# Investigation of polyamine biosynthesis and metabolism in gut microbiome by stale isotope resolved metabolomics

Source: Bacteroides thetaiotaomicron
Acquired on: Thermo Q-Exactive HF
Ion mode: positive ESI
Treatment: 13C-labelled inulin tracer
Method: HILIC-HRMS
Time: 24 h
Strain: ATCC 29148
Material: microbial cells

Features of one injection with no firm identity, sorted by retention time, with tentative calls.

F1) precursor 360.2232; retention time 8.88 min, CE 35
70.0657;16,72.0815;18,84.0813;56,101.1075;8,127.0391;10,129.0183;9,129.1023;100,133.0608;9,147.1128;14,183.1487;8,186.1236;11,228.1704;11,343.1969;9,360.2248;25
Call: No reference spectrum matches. Ranked ion formulas (unconfirmed): C15H30N5O5+, score 0.82. If right, neutral C15H29N5O5, [M+H]+. Assuming C15H30N5O5+: assigned ions: 228.1704 C11H22N3O2+, 186.1236 C8H16N3O2+, 147.1128 C6H15N2O2+, 133.0608 C4H9N2O3+, 129.1023 C6H13N2O+, 129.0183 C5H5O4+, 127.0391 C6H7O3+, 101.1075 C5H13N2+, 84.0813 C5H10N+, 72.0815 C4H10N+, 70.0657 C4H8N+.

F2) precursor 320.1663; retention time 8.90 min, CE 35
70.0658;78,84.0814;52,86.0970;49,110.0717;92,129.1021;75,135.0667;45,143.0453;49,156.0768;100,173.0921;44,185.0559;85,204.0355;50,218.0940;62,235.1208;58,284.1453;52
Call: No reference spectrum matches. No confident formula. Precursor loses 2 H2O to 284.1453. By mass alone: 135.0667 C6H7N4+, 110.0717 C5H8N3+, 86.0970 C5H12N+, 84.0814 C5H10N+, 70.0658 C4H8N+. Commonly read as 110.0717 (histidine immonium), 86.0970 (leucine or isoleucine immonium), 84.0814 (lysine or pipecolate immonium), though other structures fit.

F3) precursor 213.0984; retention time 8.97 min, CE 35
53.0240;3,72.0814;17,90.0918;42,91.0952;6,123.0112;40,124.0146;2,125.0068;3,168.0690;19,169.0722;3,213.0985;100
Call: The ion is C7H18NO4S+. Likely class: Organic sulfonic acids and derivatives. The selected precursor is its M+1 isotope peak. (p = 0.98)

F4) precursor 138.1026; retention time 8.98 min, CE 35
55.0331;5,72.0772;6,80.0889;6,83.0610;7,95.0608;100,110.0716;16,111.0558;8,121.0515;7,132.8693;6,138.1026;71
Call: Ion C7H12N3+, likely [M+H]+ of C7H11N3; structure open. (p = 0.70).
Annotated peaks: m/z 138.1026 C7H12N3+ precursor | m/z 110.0716 C5H8N3+ | m/z 95.0608 C5H7N2+ | m/z 83.0610 C4H7N2+

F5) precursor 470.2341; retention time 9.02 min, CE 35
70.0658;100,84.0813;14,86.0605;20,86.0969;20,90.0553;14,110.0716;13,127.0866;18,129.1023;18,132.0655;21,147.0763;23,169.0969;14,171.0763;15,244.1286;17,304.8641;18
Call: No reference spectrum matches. No confident formula. By mass alone: 171.0763 C7H11N2O3+, 147.0763 C5H11N2O3+, 132.0655 C5H10NO3+, 129.1023 C6H13N2O+, 127.0866 C6H11N2O+, 110.0716 C5H8N3+, 90.0553 C3H8NO2+, 86.0969 C5H12N+, 86.0605 C4H8NO+, 84.0813 C5H10N+, 70.0658 C4H8N+. Commonly read as 86.0969 (leucine or isoleucine immonium), 70.0658 (proline immonium), though other structures fit.

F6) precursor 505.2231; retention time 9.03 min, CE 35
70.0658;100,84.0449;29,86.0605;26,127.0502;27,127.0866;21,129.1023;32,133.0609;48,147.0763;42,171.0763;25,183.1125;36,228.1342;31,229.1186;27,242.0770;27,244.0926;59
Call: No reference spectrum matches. No confident formula. By mass alone: 171.0763 C7H11N2O3+, 147.0763 C5H11N2O3+, 129.1023 C6H13N2O+, 127.0866 C6H11N2O+, 127.0502 C5H7N2O2+, 86.0605 C4H8NO+, 84.0449 C4H6NO+, 70.0658 C4H8N+. Commonly read as 84.0449 (glutamate or glutamine fragment), 70.0658 (proline immonium), though other structures fit.

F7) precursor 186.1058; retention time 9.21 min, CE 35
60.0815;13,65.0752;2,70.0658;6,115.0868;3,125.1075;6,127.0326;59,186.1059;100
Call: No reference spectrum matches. No confident formula. Precursor loses C3H9N to 127.0326. By mass alone: 125.1075 C7H13N2+, 70.0658 C4H8N+.

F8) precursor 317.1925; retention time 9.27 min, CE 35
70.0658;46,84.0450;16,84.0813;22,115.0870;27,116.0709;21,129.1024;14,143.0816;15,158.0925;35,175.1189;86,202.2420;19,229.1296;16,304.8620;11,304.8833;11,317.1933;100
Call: Ion C12H25N6O4+, likely [M+H]+ of C12H24N6O4; structure open. (p = 0.90).
Annotated peaks: m/z 317.1933 C12H25N6O4+ precursor | m/z 229.1296 C9H17N4O3+ | m/z 175.1189 C6H15N4O2+ | m/z 158.0925 C6H12N3O2+ | m/z 143.0816 C6H11N2O2+ | m/z 129.1024 C6H13N2O+ | m/z 116.0709 C5H10NO2+ | m/z 115.0870 C5H11N2O+ | m/z 84.0813 C5H10N+ | m/z 84.0450 C4H6NO+ | m/z 70.0658 C4H8N+
Ranked candidates for C12H24N6O4 [M+H]+: alanylalanylarginine, CC(N)C(=O)NC(C)C(=O)NC(CCCN=C(N)N)C(=O)O 0.29 | CNCC(=O)NC(C)C(=O)NC(CCCN=C(N)N)C(=O)O 0.04 | none of these 0.67

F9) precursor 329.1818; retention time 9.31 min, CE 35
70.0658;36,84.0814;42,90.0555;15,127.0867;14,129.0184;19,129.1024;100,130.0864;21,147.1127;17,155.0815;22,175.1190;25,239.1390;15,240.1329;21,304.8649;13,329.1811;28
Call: Ion formula probably C14H25N4O5+. (p = 0.90).
Annotated peaks: m/z 329.1811 C14H25N4O5+ precursor | m/z 239.1390 C12H19N2O3+ | m/z 175.1190 C6H15N4O2+ | m/z 155.0815 C7H11N2O2+ | m/z 147.1127 C6H15N2O2+ | m/z 130.0864 C6H12NO2+ | m/z 129.1024 C6H13N2O+ | m/z 129.0184 C5H5O4+ | m/z 127.0867 C6H11N2O+ | m/z 90.0555 C3H8NO2+ | m/z 84.0814 C5H10N+ | m/z 70.0658 C4H8N+

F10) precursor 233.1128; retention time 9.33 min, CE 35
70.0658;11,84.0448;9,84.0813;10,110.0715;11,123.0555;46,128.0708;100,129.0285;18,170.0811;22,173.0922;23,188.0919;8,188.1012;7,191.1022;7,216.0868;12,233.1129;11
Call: [M+H]+ of C9H16N2O5; best candidate, uncertain: N-acetyl-LL-2,6-diaminopimelic acid, CC(=O)NC(CCCC(N)C(=O)O)C(=O)O. Likely class: Carboxylic acids and derivatives. (p = 0.65).
Annotated peaks: m/z 233.1129 C9H17N2O5+ precursor | m/z 216.0868 C9H14NO5+ | m/z 191.1022 C7H15N2O4+ | m/z 188.0919 C8H14NO4+ | m/z 173.0922 C7H13N2O3+ | m/z 170.0811 C8H12NO3+ | m/z 128.0708 C6H10NO2+ | m/z 123.0555 C6H7N2O+ | m/z 84.0813 C5H10N+ | m/z 84.0448 C4H6NO+ | m/z 70.0658 C4H8N+
Ranked candidates for C9H16N2O5 [M+H]+: N-acetyl-LL-2,6-diaminopimelic acid, CC(=O)NC(CCCC(N)C(=O)O)C(=O)O 0.65 | none of these 0.35

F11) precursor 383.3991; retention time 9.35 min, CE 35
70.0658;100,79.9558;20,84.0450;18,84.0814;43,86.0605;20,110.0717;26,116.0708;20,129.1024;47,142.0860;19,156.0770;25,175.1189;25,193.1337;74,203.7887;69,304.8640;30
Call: Ion formula probably C24H51N2O+. This ion alone may not settle the call.

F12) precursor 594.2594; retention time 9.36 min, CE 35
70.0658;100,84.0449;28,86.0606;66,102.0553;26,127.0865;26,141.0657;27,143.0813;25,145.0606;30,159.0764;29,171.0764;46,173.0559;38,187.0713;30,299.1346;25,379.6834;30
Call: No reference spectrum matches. Ranked ion formulas (unconfirmed): C35H36N3O6+, score 0.26. By mass alone: 173.0559 C6H9N2O4+, 171.0764 C7H11N2O3+, 159.0764 C6H11N2O3+, 145.0606 C5H9N2O3+, 141.0657 C6H9N2O2+, 127.0865 C6H11N2O+, 102.0553 C4H8NO2+, 86.0606 C4H8NO+, 84.0449 C4H6NO+, 70.0658 C4H8N+. Commonly read as 84.0449 (glutamate or glutamine fragment), 70.0658 (proline immonium), though other structures fit.

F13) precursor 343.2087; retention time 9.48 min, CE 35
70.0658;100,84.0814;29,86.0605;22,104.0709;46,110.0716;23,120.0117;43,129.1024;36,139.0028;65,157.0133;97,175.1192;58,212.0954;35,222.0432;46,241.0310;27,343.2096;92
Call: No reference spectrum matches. No confident formula. By mass alone: 129.1024 C6H13N2O+, 110.0716 C5H8N3+, 104.0709 C4H10NO2+, 86.0605 C4H8NO+, 84.0814 C5H10N+. Commonly read as 110.0716 (histidine immonium), 84.0814 (lysine or pipecolate immonium), though other structures fit.

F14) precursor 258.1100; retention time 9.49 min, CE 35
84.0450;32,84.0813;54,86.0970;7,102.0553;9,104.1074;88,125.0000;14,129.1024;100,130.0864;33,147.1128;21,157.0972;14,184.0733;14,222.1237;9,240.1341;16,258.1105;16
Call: The ion is C8H21NO6P+. Likely class: Glycerophospholipids. (p = 0.96) The spectrum may be mixed.
Annotated peaks: m/z 258.1105 C8H21NO6P+ precursor | m/z 184.0733 C5H15NO4P+ | m/z 130.0864 C6H12NO2+ | m/z 125.0000 C2H6O4P+ | m/z 104.1074 C5H14NO+ | m/z 102.0553 C4H8NO2+ | m/z 86.0970 C5H12N+ | m/z 84.0813 C5H10N+ | m/z 84.0450 C4H6NO+

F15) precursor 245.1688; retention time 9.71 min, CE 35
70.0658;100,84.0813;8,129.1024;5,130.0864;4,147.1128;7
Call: Ion C11H22N3O3+, likely [M+H]+ of C11H21N3O3; structure open. Likely class: Carboxylic acids and derivatives. The selected precursor is its M+1 isotope peak. (p = 0.92) The spectrum may be mixed.
